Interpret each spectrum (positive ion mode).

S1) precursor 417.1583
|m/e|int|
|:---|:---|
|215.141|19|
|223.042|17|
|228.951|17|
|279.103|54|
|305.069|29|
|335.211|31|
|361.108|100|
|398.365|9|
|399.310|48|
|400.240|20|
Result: Best ion formula, uncertain: C19H31O6P2+. This scan alone may not settle the call. Retention 6.6 min.

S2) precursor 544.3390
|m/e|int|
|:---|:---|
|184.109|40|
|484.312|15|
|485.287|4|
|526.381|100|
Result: Best ion formula, uncertain: C28H51NO7P+. This scan alone may not settle the call. Much of the strong signal is not assigned to this ion. Retention 6.7 min.

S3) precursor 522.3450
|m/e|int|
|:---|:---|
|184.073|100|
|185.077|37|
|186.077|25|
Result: A weak lead: LPC 18:2, C26H50NO7P, [M+H]+. The selected precursor is its M+2 isotope peak. (p = 0.58). Retention 6.7 min.

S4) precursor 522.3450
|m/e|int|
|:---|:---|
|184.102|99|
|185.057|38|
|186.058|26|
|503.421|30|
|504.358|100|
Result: Best ion formula, uncertain: C26H51NO7P+. The selected precursor is its M+2 isotope peak. Retention 6.7 min.

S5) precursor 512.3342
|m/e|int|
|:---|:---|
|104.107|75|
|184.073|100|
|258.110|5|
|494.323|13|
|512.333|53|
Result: A weak lead: LPC 16:0;O, C24H50NO8P, [M+H]+. (p = 0.99). Retention 6.7 min.
Fragment ions: m/z 512.333 precursor; m/z 494.323 C24H49NO7P+; m/z 258.110 C8H21NO6P+; m/z 184.073 C5H15NO4P+; m/z 104.107 C5H14NO+

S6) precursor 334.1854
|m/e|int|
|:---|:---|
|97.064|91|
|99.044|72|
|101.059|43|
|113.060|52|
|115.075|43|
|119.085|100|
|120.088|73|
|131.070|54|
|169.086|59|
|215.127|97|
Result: Best ion formula, uncertain: C15H28NO7+. The call may need more than this one scan. (p = 0.79). Retention 6.7 min.
Fragment ions: m/z 215.127 C11H19O4+; m/z 169.086 C9H13O3+; m/z 131.070 C6H11O3+; m/z 119.085 C9H11+; m/z 115.075 C6H11O2+; m/z 113.060 C6H9O2+; m/z 101.059 C5H9O2+; m/z 99.044 C5H7O2+; m/z 97.064 C6H9O+

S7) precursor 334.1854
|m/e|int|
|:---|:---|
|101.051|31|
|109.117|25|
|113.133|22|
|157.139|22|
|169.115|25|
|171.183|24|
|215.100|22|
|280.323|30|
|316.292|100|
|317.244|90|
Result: By mass alone: 113.133 C8H17+. No formula scored well. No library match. Retention 6.7 min.

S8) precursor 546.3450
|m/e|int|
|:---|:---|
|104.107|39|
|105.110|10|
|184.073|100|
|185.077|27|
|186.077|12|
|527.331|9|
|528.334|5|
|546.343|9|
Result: Best ion formula, uncertain: C28H51NO7P+. The selected precursor is its M+2 isotope peak. (p = 0.59). Retention 6.7 min.

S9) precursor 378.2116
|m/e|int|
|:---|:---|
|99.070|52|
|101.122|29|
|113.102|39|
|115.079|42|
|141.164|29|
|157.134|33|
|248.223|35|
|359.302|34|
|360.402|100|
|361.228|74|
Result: By mass alone: 141.164 C10H21+. No formula scored well. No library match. Retention 6.8 min.

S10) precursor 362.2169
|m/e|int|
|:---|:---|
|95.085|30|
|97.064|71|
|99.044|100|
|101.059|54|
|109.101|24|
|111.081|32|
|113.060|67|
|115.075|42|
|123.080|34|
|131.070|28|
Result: Likely formula C17H28O7 ([M+NH4]+, ion C17H32NO7+). (p = 0.79). Retention 6.8 min.
Fragment ions: m/z 131.070 C6H11O3+; m/z 123.080 C8H11O+; m/z 115.075 C6H11O2+; m/z 113.060 C6H9O2+; m/z 111.081 C7H11O+; m/z 109.101 C8H13+; m/z 101.059 C5H9O2+; m/z 99.044 C5H7O2+; m/z 97.064 C6H9O+; m/z 95.085 C7H11+

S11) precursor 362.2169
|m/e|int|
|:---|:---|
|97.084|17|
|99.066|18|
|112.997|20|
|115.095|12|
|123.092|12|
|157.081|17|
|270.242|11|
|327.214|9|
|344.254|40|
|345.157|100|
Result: Composition C17H32NO7+; not identified further. This scan alone may not settle the call. Much of the strong signal is not assigned to this ion. Retention 6.8 min.

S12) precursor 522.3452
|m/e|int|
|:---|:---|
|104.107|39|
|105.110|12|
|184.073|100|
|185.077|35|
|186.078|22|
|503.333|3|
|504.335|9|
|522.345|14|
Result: Probably LPC 18:2, C26H50NO7P, as [M+H]+. The selected precursor is its M+2 isotope peak. (p = 0.80). Retention 6.8 min.

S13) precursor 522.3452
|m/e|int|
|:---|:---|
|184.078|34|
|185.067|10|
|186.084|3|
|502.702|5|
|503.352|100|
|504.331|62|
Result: Composition C26H51NO7P+; not identified further. The selected precursor is its M+2 isotope peak. Retention 6.8 min.

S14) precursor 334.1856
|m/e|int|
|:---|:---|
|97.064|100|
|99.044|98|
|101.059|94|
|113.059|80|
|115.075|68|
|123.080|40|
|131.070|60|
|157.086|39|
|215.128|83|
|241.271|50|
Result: Likely formula C15H24O7 ([M+NH4]+, ion C15H28NO7+). This scan alone may not settle the call. (p = 0.75). Retention 6.8 min.
Fragment ions: m/z 215.128 C11H19O4+; m/z 157.086 C8H13O3+; m/z 131.070 C6H11O3+; m/z 123.080 C8H11O+; m/z 115.075 C6H11O2+; m/z 113.059 C6H9O2+; m/z 101.059 C5H9O2+; m/z 99.044 C5H7O2+; m/z 97.064 C6H9O+

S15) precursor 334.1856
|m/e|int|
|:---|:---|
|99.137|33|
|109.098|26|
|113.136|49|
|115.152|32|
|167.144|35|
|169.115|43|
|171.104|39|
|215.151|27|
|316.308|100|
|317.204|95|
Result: Composition C15H28NO7+; not identified further. This scan alone may not settle the call. Much of the strong signal is not assigned to this ion. Retention 6.9 min.

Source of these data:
Mass spectrometer: LTQ Velos ETD
Run type: pooled QC
Method: LC-MS/MS lipidomics positive mode
Project: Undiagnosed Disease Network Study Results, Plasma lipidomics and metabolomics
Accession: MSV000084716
